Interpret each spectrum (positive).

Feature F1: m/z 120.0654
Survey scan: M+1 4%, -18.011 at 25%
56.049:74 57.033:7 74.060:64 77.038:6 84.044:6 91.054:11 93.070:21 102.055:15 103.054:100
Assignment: Composition C4H10NO3+; not identified further. Class: Carboxylic acids and derivatives. Estimated probability 1.00. RT 714 s. Collision energy 50.
Assigned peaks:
  56.049: C3H6N+
  57.033: C3H5O+
  74.060: C3H8NO+
  84.044: C4H6NO+
  102.055: C4H8NO2+

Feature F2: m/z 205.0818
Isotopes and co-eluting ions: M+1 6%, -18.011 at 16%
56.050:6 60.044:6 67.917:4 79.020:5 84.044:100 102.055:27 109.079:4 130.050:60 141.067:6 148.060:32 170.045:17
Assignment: Tentatively glycyl-glutamate, NCC(=O)NC(CCC(=O)O)C(=O)O or a related isomer (C7H12N2O5, [M+H]+). Class: Carboxylic acids and derivatives. Estimated probability 0.68. RT 714 s. Collision energy 50.
Structure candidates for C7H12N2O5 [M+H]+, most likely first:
  glycyl-glutamate, NCC(=O)NC(CCC(=O)O)C(=O)O: 0.68
  something else: 0.32
Assigned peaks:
  56.050: C3H6N+
  60.044: C2H6NO+
  84.044: C4H6NO+
  102.055: C4H8NO2+
  130.050: C5H8NO3+
  141.067: C6H9N2O2+
  148.060: C5H10NO4+
  170.045: C7H8NO4+

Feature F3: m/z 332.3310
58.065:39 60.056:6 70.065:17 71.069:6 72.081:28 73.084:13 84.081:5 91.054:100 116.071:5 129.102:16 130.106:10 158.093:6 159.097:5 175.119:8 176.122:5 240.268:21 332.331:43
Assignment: Composition C23H42N+; not identified further. This scan alone may not settle the call. Estimated probability 0.96. The spectrum may be mixed. RT 714 s. Collision energy 50.
Assigned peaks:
  58.065: C3H8N+
  70.065: C4H8N+
  72.081: C4H10N+
  84.081: C5H10N+
  91.054: C7H7+
  240.268: C16H34N+
  332.331: C23H42N+ (precursor)

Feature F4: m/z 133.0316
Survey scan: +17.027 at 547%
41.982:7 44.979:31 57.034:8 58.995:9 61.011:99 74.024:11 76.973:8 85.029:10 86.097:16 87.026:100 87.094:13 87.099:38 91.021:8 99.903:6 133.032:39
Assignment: Losses from the precursor: CH2O2 to 87.026. By mass alone: 85.029 C4H5O2+, 57.034 C3H5O+. RT 714 s. Collision energy 50.

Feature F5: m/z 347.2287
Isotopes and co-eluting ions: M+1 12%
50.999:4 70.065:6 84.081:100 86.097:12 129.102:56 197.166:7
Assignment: Tentatively Lys-Leu-Ser, CC(C)CC(NC(=O)C(N)CCCCN)C(=O)NC(CO)C(=O)O or a related isomer (C15H30N4O5, [M+H]+). Class: Polypeptides. Estimated probability 0.51. RT 714 s. Collision energy 50.
Structure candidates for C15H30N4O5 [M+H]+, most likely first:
  Lys-Leu-Ser, CC(C)CC(NC(=O)C(N)CCCCN)C(=O)NC(CO)C(=O)O: 0.21
  Lys-Ile-Ser, CCC(C)C(NC(=O)C(N)CCCCN)C(=O)NC(CO)C(=O)O: 0.05
  something else: 0.74
Assigned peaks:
  70.065: C4H8N+
  84.081: C5H10N+
  86.097: C5H12N+
  129.102: C6H13N2O+

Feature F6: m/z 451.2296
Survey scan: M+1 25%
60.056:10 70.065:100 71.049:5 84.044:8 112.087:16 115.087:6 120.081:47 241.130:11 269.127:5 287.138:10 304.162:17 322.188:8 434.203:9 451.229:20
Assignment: Tentatively Arg-Phe-Glu, NC(N)=NCCCC(N)C(=O)NC(Cc1ccccc1)C(=O)NC(CCC(=O)O)C(=O)O or a related isomer (C20H30N6O6, [M+H]+). Estimated probability 0.52. RT 714 s. Collision energy 50.
Assigned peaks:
  70.065: C4H8N+
  71.049: C4H7O+
  84.044: C4H6NO+
  112.087: C5H10N3+
  115.087: C5H11N2O+
  120.081: C8H10N+
  241.130: C10H17N4O3+
  287.138: C14H17N5O2+•
  304.162: C11H22N5O5+
  434.203: C20H28N5O6+
  451.229: C20H31N6O6+ (precursor)

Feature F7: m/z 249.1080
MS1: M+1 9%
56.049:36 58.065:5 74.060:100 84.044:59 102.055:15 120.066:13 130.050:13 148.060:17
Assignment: Likely Thr-Glu, CC(O)C(N)C(=O)NC(CCC(=O)O)C(=O)O or a close isomer (C9H16N2O6, [M+H]+). Class: Carboxylic acids and derivatives. Estimated probability 0.72. RT 715 s. Collision energy 50.
Structure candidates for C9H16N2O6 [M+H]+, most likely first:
  Thr-Glu, CC(O)C(N)C(=O)NC(CCC(=O)O)C(=O)O: 0.72
  something else: 0.28
Assigned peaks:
  56.049: C3H6N+
  58.065: C3H8N+
  74.060: C3H8NO+
  84.044: C4H6NO+
  102.055: C4H8NO2+
  120.066: C4H10NO3+
  130.050: C5H8NO3+
  148.060: C5H10NO4+

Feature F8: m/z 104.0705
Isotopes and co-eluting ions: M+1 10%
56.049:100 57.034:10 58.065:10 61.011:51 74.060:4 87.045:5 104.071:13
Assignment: C4H10NO2+; most likely C4H9NO2 as [M+H]+. No structure assigned. Estimated probability 0.86. RT 715 s. Collision energy 50.
Structure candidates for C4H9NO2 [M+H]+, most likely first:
  (3-aminooxetan-3-yl)methanol, NC1(CO)COC1: 0.11
  something else: 0.89
Assigned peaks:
  56.049: C3H6N+
  57.034: C3H5O+
  58.065: C3H8N+
  74.060: C3H8NO+
  87.045: C4H7O2+
  104.071: C4H10NO2+ (precursor)

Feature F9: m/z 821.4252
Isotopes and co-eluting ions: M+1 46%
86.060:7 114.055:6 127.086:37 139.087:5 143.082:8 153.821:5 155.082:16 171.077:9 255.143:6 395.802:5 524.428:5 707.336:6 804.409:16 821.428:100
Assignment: By mass alone: 155.082 C7H11N2O2+, 139.087 C7H11N2O+, 127.086 C6H11N2O+, 86.060 C4H8NO+. RT 715 s. Collision energy 50.

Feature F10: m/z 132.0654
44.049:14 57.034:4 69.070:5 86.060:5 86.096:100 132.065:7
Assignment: Composition C5H10NO3+; not identified further. Much of the strong signal is not assigned to this ion. The spectrum may be mixed. RT 716 s. Collision energy 50.

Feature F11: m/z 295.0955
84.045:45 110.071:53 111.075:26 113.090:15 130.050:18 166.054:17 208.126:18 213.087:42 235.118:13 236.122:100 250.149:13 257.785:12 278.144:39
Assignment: Composition C10H19N2O6S+; not identified further. This scan alone may not settle the call. The spectrum may be mixed. RT 717 s. Collision energy 50.

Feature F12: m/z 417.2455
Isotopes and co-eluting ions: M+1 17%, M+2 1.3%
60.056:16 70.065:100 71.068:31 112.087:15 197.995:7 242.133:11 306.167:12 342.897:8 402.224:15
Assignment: Tentatively Arg-Glu-Ile, CCC(C)C(NC(=O)C(CCC(=O)O)NC(=O)C(N)CCCN=C(N)N)C(=O)O or a related isomer (C17H32N6O6, [M+H]+). This scan alone may not settle the call. Estimated probability 0.52. RT 717 s. Collision energy 50.
Structure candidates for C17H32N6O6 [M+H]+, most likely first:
  Arg-Glu-Ile, CCC(C)C(NC(=O)C(CCC(=O)O)NC(=O)C(N)CCCN=C(N)N)C(=O)O: 0.16
  Arg-Glu-Leu, CC(C)CC(NC(=O)C(CCC(=O)O)NC(=O)C(N)CCCN=C(N)N)C(=O)O: 0.09
  something else: 0.75
Assigned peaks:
  70.065: C4H8N+
  112.087: C5H10N3+

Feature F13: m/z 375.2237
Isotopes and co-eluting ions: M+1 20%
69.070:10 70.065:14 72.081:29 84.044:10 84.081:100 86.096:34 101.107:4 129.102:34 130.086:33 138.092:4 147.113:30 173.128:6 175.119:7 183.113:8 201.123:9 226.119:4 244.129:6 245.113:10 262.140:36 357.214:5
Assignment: C16H31N4O6+; most likely C16H30N4O6 as [M+H]+. No structure assigned. Estimated probability 0.98. RT 717 s. Collision energy 50.
Structure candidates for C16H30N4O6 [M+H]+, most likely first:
  isoleucylaspartyllysine, CCC(C)C(N)C(=O)NC(CC(=O)O)C(=O)NC(CCCCN)C(=O)O: 0.24
  leucylaspartyllysine, CC(C)CC(N)C(=O)NC(CC(=O)O)C(=O)NC(CCCCN)C(=O)O: 0.07
  something else: 0.69
Assigned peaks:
  69.070: C5H9+
  70.065: C4H8N+
  72.081: C4H10N+
  84.044: C4H6NO+
  84.081: C5H10N+
  86.096: C5H12N+
  101.107: C5H13N2+
  129.102: C6H13N2O+
  130.086: C6H12NO2+
  138.092: C8H12NO+
  147.113: C6H15N2O2+
  173.128: C8H17N2O2+
  175.119: C6H15N4O2+
  183.113: C9H15N2O2+
  201.123: C9H17N2O3+
  226.119: C10H16N3O3+
  244.129: C10H18N3O4+
  245.113: C10H17N2O5+
  262.140: C10H20N3O5+

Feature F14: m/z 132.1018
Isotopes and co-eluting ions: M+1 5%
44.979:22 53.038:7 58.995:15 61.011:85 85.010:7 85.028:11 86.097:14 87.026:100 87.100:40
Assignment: Composition C6H14NO2+; not identified further. Possibly formed in the source. Much of the strong signal is not assigned to this ion. RT 718 s. Collision energy 50.

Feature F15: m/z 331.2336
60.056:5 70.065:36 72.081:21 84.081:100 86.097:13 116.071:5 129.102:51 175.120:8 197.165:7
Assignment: Tentatively Lys-Leu-Ala, CC(C)CC(NC(=O)C(N)CCCCN)C(=O)NC(C)C(=O)O or a related isomer (C15H30N4O4, [M+H]+). Estimated probability 0.51. The spectrum may be mixed. RT 718 s. Collision energy 50.
Structure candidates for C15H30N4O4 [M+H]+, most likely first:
  Lys-Ile-Ala, CCC(C)C(NC(=O)C(N)CCCCN)C(=O)NC(C)C(=O)O: 0.18
  Lys-Leu-Ala, CC(C)CC(NC(=O)C(N)CCCCN)C(=O)NC(C)C(=O)O: 0.04
  something else: 0.78
Assigned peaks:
  70.065: C4H8N+
  72.081: C4H10N+
  84.081: C5H10N+
  86.097: C5H12N+
  116.071: C5H10NO2+
  129.102: C6H13N2O+
  175.120: C6H15N4O2+
  197.165: C11H21N2O+

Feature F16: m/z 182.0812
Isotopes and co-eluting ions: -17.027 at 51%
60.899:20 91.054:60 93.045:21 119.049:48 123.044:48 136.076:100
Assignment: Likely Tyrosine, NC(Cc1ccc(O)cc1)C(=O)O (C9H11NO3, [M+H]+). Class: Carboxylic acids and derivatives. Estimated probability 0.90. RT 718 s. Collision energy 50.
Structure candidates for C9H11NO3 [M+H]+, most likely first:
  Tyrosine, NC(Cc1ccc(O)cc1)C(=O)O: 0.90
  something else: 0.10
Assigned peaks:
  91.054: C7H7+ benzyl/tropylium
  119.049: C8H7O+
  123.044: C7H7O2+
  136.076: C8H10NO+ tyrosine immonium

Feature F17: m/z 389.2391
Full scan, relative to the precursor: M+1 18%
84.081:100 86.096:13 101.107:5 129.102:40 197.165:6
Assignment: Tentatively Lys-Ile-Glu, CCC(C)C(NC(=O)C(N)CCCCN)C(=O)NC(CCC(=O)O)C(=O)O or a related isomer (C17H32N4O6, [M+H]+). Estimated probability 0.51. RT 718 s. Collision energy 50.
Structure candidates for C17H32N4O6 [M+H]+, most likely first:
  Lys-Ile-Glu, CCC(C)C(NC(=O)C(N)CCCCN)C(=O)NC(CCC(=O)O)C(=O)O: 0.30
  Lys-Leu-Glu, CC(C)CC(NC(=O)C(N)CCCCN)C(=O)NC(CCC(=O)O)C(=O)O: 0.11
  something else: 0.59
Assigned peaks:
  84.081: C5H10N+
  86.096: C5H12N+
  101.107: C5H13N2+
  129.102: C6H13N2O+
  197.165: C11H21N2O+

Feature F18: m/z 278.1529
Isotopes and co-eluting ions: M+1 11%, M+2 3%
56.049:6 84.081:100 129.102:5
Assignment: Tentatively Lys-Met, CSCCC(NC(=O)C(N)CCCCN)C(=O)O or a related isomer (C11H23N3O3S, [M+H]+). Class: Carboxylic acids and derivatives. Estimated probability 0.52. RT 718 s. Collision energy 50.
Structure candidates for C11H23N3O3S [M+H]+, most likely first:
  Lys-Met, CSCCC(NC(=O)C(N)CCCCN)C(=O)O: 0.43
  methionyllysine, CSCCC(N)C(=O)NC(CCCCN)C(=O)O: 0.05
  something else: 0.52
Assigned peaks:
  56.049: C3H6N+
  84.081: C5H10N+
  129.102: C6H13N2O+

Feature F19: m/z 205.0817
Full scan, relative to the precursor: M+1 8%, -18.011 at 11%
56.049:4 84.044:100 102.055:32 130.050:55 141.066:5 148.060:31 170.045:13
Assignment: Tentatively glycyl-glutamate, NCC(=O)NC(CCC(=O)O)C(=O)O or a related isomer (C7H12N2O5, [M+H]+). Class: Carboxylic acids and derivatives. Estimated probability 0.69. RT 718 s. Collision energy 50.
Structure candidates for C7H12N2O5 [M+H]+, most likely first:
  glycyl-glutamate, NCC(=O)NC(CCC(=O)O)C(=O)O: 0.69
  something else: 0.31
Assigned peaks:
  56.049: C3H6N+
  84.044: C4H6NO+
  102.055: C4H8NO2+
  130.050: C5H8NO3+
  141.066: C6H9N2O2+
  148.060: C5H10NO4+
  170.045: C7H8NO4+

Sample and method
Instrument: Thermo Orbitrap Exploris 240
Sample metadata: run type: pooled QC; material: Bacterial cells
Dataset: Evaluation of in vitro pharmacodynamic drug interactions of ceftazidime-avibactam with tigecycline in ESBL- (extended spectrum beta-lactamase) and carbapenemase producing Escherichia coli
